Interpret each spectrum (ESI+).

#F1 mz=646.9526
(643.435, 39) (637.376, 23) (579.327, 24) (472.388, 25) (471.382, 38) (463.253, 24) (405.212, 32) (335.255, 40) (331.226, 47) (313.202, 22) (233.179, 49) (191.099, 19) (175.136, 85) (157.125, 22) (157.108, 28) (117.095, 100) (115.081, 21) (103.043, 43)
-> No confident formula. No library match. RT = 7.8 min

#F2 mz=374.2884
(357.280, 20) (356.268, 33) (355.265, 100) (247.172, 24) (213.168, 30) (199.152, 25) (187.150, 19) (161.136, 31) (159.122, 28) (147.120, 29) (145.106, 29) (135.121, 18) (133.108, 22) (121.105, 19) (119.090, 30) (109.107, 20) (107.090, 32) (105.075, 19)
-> Tentative composition C20H40NO5+. This ion alone may not settle the call. Some main peaks are unassigned, so the spectrum may be mixed. RT = 5.6 min

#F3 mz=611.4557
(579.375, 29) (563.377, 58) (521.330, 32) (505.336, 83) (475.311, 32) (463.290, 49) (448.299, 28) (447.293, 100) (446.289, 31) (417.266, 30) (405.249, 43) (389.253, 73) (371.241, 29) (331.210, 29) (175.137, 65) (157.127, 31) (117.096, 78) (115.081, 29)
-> Tentative composition C35H63O8+. This ion alone may not settle the call. Some main peaks are unassigned, so the spectrum may be mixed. RT = 9.7 min

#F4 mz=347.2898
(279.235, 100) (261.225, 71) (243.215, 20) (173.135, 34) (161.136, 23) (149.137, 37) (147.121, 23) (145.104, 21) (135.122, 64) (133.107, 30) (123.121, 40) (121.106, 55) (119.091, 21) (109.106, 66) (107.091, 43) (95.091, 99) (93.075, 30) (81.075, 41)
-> No confident formula. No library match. RT = 5.6 min

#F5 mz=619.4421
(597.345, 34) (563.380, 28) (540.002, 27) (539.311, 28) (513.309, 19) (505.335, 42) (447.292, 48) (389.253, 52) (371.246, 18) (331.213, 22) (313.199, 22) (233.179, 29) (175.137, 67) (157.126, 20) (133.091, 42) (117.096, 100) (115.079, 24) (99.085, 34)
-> Neutral losses: C4H8 to 563.380. No confident formula. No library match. RT = 8.7 min

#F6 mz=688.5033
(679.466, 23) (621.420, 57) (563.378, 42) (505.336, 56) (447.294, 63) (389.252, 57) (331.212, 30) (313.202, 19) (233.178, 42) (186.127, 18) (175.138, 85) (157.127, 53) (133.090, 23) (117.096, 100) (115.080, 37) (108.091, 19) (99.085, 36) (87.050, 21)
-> Tentative composition C37H70NO10+. The call may need more than this one scan. RT = 9.0 min

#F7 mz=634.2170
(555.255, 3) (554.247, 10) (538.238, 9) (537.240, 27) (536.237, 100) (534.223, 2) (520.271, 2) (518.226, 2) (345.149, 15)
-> Neutral losses: HPO3 to 554.247, H3PO4 to 536.237. No confident formula. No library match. RT = 4.3 min

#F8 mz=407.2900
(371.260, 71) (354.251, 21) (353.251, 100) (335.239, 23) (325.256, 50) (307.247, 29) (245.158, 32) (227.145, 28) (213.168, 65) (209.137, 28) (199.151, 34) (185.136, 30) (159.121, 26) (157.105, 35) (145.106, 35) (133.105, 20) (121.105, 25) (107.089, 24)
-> No confident formula. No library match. RT = 4.8 min

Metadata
Sample origin: Mus musculus
Mass spectrometer: impact
Preparation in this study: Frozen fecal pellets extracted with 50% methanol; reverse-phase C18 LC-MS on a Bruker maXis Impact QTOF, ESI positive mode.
This injection: material: feces; latitude and longitude as deposited: 32.84 N, 117.26 W; time: day 3 post-infection; infection phase: post; method: LC-MS C18 positive ESI, maXis Impact; health: healthy; treatment: uninfected control; extract: 50% methanol
